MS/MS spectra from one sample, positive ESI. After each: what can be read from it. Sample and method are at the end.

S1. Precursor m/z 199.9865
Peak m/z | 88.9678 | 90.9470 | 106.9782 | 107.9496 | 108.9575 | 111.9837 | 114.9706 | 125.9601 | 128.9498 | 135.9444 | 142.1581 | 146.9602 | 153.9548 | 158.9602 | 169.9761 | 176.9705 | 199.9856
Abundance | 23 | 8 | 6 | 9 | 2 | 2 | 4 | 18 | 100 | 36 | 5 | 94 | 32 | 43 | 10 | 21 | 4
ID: Reads as inorganic or metal-containing ion. Observed at 2.9 min.

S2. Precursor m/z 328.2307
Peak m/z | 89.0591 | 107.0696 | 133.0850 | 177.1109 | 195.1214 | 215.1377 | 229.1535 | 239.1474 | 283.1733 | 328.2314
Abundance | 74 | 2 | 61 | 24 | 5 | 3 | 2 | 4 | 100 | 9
label | C4H9O2+ | - | C6H13O3+ loss of C8H21NO4 | C8H17O4+ loss of C6H17NO3 | C8H19O5+ loss of C6H15NO2 | - | - | C10H23O6+ loss of C4H11NO | C12H27O7+ loss of C2H7N | precursor
ID: [M+NH4]+ of C14H30O7; best candidate, uncertain: CCOCCOCCOCCOCCOCCOCCO. Class: Organooxygen compounds. Observed at 2.7 min.
Ranked candidates for C14H30O7 [M+NH4]+: CCOCCOCCOCCOCCOCCOCCO 0.63; other 0.37

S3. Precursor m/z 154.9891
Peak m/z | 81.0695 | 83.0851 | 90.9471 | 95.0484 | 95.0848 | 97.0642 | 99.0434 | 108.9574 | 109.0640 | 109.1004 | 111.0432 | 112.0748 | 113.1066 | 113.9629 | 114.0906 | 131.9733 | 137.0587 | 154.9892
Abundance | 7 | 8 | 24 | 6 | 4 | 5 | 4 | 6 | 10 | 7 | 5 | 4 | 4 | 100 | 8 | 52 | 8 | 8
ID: Likely iron adduct ion: FeC4H7N2O+. Observed at 2.6 min.

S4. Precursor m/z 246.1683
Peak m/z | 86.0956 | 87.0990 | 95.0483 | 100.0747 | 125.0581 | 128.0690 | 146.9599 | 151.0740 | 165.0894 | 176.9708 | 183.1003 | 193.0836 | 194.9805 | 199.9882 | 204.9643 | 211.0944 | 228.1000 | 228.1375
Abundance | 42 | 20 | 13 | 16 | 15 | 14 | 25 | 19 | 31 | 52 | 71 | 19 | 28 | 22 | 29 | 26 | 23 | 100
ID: Best ion formula, uncertain: C12H24NO4+. A better scan would help confirm this. Observed at 3.0 min.

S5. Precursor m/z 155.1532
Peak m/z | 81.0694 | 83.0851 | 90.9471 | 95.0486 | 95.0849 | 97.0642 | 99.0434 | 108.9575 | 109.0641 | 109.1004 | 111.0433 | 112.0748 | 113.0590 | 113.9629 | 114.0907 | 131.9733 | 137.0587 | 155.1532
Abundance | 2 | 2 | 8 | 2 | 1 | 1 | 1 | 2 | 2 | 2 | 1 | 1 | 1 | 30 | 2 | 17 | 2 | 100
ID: Small ions: 109.1004 C8H13+, 83.0851 C6H11+, 81.0694 C6H9+. Observed at 2.6 min.

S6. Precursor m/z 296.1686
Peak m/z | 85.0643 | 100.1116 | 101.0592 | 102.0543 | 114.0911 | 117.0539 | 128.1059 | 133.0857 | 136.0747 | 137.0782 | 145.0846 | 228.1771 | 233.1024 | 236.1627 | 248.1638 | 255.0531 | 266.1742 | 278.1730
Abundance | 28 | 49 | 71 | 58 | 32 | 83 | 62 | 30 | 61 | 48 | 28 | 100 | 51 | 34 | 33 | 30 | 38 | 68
label | C5H9O+ | C6H14N+ loss of C6H12O7 | C5H9O2+ loss of C7H17NO5 | C4H8NO2+ loss of C8H18O5 | C6H12NO+ loss of C6H14O6 | C5H9O3+ loss of C7H17NO4 | C7H14NO+ loss of C5H12O6 | C6H13O3+ loss of C6H13NO4 | C8H10NO+ loss of C4H16O6 | - | C7H13O3+ loss of C5H13NO4 | - | - | - | - | - | - | -
ID: Best ion formula, uncertain: C12H26NO7+. Observed at 2.6 min.

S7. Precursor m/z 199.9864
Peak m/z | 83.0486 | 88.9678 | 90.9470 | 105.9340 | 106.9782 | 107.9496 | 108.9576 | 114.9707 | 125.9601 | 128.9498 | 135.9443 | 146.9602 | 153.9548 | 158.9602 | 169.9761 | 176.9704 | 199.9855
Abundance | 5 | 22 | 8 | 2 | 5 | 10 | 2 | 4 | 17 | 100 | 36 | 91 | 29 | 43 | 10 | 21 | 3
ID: Reads as inorganic or metal-containing ion. Observed at 2.7 min.

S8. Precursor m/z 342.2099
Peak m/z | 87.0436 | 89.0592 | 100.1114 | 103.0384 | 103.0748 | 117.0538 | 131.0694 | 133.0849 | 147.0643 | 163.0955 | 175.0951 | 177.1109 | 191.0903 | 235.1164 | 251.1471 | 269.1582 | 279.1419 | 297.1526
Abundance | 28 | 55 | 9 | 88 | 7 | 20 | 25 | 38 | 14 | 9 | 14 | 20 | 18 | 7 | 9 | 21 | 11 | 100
label | C4H7O2+ | C4H9O2+ | - | C4H7O3+ | C5H11O2+ | C5H9O3+ | C6H11O3+ | C6H13O3+ | C6H11O4+ loss of C8H21NO4 | C7H15O4+ loss of C7H17NO4 | C8H15O4+ loss of C6H17NO4 | C8H17O4+ loss of C6H15NO4 | - | - | C11H23O6+ loss of C3H9NO2 | C11H25O7+ loss of C3H7NO | C12H23O7+ loss of C2H9NO | C12H25O8+ loss of C2H7N
ID: [M+NH4]+ of C14H28O8; a weak lead is CCOC(=O)COCCOCCOCCOCCOCCO or something close to it. Observed at 2.7 min.
Ranked candidates for C14H28O8 [M+NH4]+: CCOC(=O)COCCOCCOCCOCCOCCO 0.42; other 0.58

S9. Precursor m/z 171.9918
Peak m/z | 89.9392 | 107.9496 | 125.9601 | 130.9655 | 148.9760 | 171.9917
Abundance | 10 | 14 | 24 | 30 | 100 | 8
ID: Reads as inorganic or metal-containing ion. Observed at 2.7 min.

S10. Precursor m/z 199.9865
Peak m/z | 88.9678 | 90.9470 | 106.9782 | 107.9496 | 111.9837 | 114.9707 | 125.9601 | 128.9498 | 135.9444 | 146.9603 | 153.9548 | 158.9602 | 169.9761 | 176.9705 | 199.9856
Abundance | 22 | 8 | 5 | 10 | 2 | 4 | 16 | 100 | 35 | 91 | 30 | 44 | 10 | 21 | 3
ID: Reads as inorganic or metal-containing ion. Observed at 2.8 min.

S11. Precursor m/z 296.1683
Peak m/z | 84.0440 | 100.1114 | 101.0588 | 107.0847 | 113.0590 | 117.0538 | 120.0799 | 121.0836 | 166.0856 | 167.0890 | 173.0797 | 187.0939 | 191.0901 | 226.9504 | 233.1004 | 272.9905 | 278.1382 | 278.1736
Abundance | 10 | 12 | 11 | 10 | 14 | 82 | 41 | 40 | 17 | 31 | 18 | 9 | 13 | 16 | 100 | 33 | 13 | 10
label | - | - | C5H9O2+ loss of C7H17NO5 | C8H11+ loss of C4H15NO7 | C6H9O2+ loss of C6H17NO5 | C5H9O3+ loss of C7H17NO4 | - | - | C9H12NO2+ loss of C3H14O5 | - | - | - | C8H15O5+ loss of C4H11NO2 | - | C10H17O6+ loss of C2H9NO | - | - | -
ID: Ion formula C12H26NO7+; adduct and structure open. A better scan would help confirm this. Observed at 2.7 min.

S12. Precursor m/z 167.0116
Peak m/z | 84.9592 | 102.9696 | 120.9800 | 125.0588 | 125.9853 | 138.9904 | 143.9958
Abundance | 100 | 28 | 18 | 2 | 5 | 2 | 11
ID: Reads as inorganic or metal-containing ion. Observed at 2.8 min.

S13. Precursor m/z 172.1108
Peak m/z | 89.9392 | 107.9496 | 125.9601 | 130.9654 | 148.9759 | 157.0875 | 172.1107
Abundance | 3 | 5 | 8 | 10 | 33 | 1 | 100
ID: Reads as inorganic or metal-containing ion. Observed at 3.0 min.

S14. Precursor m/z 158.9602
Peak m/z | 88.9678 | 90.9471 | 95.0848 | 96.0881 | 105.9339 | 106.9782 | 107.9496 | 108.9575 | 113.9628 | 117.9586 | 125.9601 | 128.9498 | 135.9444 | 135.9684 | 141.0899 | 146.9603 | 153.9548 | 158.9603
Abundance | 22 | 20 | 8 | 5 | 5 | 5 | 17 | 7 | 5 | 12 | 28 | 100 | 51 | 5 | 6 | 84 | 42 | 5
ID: Reads as inorganic or metal-containing ion. Observed at 2.7 min.

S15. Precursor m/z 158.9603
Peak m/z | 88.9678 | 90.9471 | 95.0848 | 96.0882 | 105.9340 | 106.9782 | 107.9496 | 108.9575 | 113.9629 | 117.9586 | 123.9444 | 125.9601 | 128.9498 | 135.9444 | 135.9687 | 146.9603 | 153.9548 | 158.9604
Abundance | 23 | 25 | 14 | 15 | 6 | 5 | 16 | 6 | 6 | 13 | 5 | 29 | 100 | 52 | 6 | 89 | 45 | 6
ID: Reads as inorganic or metal-containing ion. Observed at 2.9 min.

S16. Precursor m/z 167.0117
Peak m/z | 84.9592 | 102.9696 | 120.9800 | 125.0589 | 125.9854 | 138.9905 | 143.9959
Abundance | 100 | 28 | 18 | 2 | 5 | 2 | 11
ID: Reads as inorganic or metal-containing ion. Observed at 2.6 min.

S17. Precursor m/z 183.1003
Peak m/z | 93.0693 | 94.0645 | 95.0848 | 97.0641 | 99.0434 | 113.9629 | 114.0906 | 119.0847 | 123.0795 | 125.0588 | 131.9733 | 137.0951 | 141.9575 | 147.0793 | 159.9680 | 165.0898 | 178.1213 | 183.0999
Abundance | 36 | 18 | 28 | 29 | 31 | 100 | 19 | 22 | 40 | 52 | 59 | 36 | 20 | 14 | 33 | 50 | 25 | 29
label | C7H9+ loss of C3H6O3 | - | C7H11+ loss of C3H4O3 | C6H9O+ loss of C4H6O2 | C5H7O2+ loss of C5H8O | - | - | C9H11+ loss of CH2O2 + H2O | C8H11O+ loss of C2H4O2 | C7H9O2+ loss of C3H6O | - | C9H13O+ loss of CH2O2 | - | C10H11O+ loss of 2 H2O | - | C10H13O2+ loss of H2O | - | precursor
ID: C10H15O3+; most likely C10H14O3 as [M+H]+. No structure assigned. Observed at 3.0 min.

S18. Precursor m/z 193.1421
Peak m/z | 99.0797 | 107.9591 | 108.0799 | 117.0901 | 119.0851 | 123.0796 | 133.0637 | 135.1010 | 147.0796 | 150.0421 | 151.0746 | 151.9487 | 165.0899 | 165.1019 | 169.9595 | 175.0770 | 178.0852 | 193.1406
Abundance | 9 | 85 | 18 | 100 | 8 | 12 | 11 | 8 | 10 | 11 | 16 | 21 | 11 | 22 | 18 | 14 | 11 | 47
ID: C9H21O4+; most likely C9H20O4 as [M+H]+. No structure assigned. Observed at 3.0 min.

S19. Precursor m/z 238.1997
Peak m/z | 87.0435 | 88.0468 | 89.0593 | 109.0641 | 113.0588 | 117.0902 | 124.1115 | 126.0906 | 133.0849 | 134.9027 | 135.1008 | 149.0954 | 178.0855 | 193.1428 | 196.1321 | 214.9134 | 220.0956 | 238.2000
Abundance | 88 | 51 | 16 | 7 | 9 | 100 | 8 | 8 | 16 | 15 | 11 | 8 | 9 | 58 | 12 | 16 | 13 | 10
label | C4H7O2+ loss of C7H21NO2 | - | C4H9O2+ loss of C7H19NO2 | C7H9O+ loss of C4H19NO3 | C6H9O2+ loss of C5H19NO2 | C6H13O2+ loss of C5H15NO2 | - | - | - | - | C6H15O3+ loss of C5H13NO | - | - | C9H21O4+ loss of C2H7N | - | - | - | precursor
ID: Best ion formula, uncertain: C11H28NO4+. Observed at 2.9 min.

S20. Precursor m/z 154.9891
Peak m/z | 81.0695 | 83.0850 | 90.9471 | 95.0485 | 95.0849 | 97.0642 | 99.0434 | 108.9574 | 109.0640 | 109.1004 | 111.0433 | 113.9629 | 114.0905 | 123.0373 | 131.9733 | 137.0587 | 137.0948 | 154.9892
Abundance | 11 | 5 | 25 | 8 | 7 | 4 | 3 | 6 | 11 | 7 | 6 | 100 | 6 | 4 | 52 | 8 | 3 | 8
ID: Likely iron adduct ion: FeC4H7N2O+. Observed at 2.7 min.

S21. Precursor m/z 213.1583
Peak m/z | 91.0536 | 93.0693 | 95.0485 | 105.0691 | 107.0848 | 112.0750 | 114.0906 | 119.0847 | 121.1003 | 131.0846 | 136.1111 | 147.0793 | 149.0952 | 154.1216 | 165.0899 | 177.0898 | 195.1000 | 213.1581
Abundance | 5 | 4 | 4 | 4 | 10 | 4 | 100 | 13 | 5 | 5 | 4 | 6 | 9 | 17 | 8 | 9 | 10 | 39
label | C7H7+ loss of C4H14N2O2 | - | - | C8H9+ loss of C3H12N2O2 | C8H11+ loss of C3H10N2O2 | C6H10NO+ loss of C5H11NO | C6H12NO+ loss of C5H9NO | C9H11+ loss of C2H10N2O2 | C9H13+ loss of C2H8N2O2 | C10H11+ loss of CH10N2O2 | - | - | C10H13O+ loss of CH8N2O | C9H16NO+ loss of C2H5NO | - | - | - | precursor
ID: C11H21N2O2+; most likely C11H20N2O2 as [M+H]+. No structure assigned. Observed at 2.7 min.

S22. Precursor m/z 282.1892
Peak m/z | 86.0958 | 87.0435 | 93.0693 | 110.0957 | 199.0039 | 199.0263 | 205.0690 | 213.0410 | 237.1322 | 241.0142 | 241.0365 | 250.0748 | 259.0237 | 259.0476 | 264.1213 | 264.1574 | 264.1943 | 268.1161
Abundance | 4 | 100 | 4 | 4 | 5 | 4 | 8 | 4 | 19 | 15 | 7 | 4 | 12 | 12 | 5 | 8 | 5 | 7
label | - | C4H7O2+ loss of C8H21NO4 | C7H9+ loss of C5H19NO6 | C7H12N+ loss of C5H16O6 | - | - | - | - | C10H21O6+ loss of C2H7N | - | - | - | - | - | - | - | - | -
ID: Best ion formula, uncertain: C12H28NO6+. A better scan would help confirm this. Observed at 3.0 min.

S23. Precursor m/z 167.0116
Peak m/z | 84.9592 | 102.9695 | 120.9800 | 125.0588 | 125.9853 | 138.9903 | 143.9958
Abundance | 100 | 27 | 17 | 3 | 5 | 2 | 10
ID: Reads as inorganic or metal-containing ion. Observed at 2.7 min.

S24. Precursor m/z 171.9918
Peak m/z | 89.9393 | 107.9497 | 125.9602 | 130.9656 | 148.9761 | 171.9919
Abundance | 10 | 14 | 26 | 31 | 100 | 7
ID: Reads as inorganic or metal-containing ion. Observed at 2.6 min.

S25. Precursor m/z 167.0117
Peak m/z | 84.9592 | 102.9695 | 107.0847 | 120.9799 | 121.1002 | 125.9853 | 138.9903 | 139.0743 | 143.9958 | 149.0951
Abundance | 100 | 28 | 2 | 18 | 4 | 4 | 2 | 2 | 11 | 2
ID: Reads as inorganic or metal-containing ion. Observed at 2.9 min.

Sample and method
Source given for the study: environmental samples
Mass spectrometer: Q Exactive
Preparation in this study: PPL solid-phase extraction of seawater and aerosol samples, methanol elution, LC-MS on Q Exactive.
This injection: extract: PPL solid-phase extraction, methanol elution; time: bloom 1
Data set: IIN - MART2018 Sea Spray Aerosol
